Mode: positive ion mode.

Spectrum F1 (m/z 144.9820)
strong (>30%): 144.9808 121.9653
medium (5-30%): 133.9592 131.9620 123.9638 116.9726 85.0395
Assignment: Reads as inorganic or metal-containing ion. Estimated probability 0.80. RT = 853 s

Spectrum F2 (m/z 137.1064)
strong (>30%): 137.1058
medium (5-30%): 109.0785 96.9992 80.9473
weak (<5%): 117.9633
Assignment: Best ion formula, uncertain: C8H13N2+. RT = 853 s

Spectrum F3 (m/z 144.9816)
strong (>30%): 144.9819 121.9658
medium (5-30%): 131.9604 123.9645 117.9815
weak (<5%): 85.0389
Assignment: Reads as inorganic or metal-containing ion. Estimated probability 0.80. RT = 854 s

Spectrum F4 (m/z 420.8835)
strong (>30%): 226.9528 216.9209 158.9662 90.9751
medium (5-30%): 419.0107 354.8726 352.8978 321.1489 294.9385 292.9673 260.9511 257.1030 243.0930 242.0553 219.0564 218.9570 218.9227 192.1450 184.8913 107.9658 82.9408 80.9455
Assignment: Reads as inorganic or metal-containing ion. A better scan would help confirm this. Estimated probability 0.72. RT = 855 s

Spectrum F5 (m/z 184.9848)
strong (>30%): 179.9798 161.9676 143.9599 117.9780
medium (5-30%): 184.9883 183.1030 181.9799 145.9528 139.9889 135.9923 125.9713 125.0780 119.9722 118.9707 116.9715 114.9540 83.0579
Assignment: Reads as inorganic or metal-containing ion. Estimated probability 0.80. RT = 858 s

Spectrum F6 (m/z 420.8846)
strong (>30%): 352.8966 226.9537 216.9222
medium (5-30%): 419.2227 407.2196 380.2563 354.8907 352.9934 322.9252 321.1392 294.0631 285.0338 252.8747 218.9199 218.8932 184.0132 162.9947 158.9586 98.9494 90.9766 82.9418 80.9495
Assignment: Reads as inorganic or metal-containing ion. A better scan would help confirm this. Estimated probability 0.78. RT = 858 s

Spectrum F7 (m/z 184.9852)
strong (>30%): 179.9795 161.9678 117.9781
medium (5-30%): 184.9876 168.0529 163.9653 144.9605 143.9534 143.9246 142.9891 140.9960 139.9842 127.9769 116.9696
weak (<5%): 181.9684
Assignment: Reads as inorganic or metal-containing ion. Estimated probability 0.80. RT = 860 s

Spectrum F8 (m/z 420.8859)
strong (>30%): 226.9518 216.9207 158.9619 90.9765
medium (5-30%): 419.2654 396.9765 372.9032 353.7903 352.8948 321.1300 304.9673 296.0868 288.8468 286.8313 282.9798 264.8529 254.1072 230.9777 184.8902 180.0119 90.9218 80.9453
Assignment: Reads as inorganic or metal-containing ion. A better scan would help confirm this. Estimated probability 0.78. RT = 860 s

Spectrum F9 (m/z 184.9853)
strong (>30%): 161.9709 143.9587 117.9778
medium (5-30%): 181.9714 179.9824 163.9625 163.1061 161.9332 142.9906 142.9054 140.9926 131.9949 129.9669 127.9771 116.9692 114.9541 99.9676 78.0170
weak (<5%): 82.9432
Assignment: Reads as inorganic or metal-containing ion. Estimated probability 0.80. RT = 861 s

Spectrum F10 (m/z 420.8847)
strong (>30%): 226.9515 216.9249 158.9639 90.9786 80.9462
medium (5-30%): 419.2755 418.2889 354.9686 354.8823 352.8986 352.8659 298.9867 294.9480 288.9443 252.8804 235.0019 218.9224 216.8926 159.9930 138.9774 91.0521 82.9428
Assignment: Reads as inorganic or metal-containing ion. Estimated probability 0.80. RT = 861 s

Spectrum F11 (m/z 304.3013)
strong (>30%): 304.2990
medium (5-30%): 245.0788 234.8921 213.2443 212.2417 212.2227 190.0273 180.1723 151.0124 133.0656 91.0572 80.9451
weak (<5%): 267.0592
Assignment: Best ion formula, uncertain: C21H38N+. RT = 862 s

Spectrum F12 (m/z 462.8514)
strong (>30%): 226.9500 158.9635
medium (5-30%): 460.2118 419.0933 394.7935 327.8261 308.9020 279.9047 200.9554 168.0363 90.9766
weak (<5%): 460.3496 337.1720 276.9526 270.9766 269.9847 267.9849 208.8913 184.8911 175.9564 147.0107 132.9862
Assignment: Reads as inorganic or metal-containing ion. A better scan would help confirm this. Estimated probability 0.52. RT = 862 s

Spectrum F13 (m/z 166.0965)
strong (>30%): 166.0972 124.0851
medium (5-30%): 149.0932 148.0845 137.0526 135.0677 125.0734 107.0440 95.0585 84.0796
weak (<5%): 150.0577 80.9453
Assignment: Neutral losses: H2O to 148.0845, C2H2O to 124.0851. Best ion formula, uncertain: C8H12N3O+. A better scan would help confirm this. RT = 863 s

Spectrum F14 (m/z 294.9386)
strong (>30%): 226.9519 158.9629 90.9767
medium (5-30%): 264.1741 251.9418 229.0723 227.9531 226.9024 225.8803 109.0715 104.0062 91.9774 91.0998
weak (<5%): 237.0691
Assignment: Probably not a sample metabolite as such: salt cluster ion, C4O4F6Na3+. Estimated probability 0.97. RT = 866 s

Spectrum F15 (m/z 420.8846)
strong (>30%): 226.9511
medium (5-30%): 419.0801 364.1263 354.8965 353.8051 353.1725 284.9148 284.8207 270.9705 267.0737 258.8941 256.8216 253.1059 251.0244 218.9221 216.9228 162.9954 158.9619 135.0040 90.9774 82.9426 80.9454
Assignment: Reads as inorganic or metal-containing ion. A better scan would help confirm this. Estimated probability 0.75. RT = 866 s

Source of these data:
Sample origin: Mus musculus
Acquired on: Bruker impact HD (Q-TOF)
Study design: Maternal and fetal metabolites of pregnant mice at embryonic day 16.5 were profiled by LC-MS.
Sample metadata: time: embryonic day 16.5
Project: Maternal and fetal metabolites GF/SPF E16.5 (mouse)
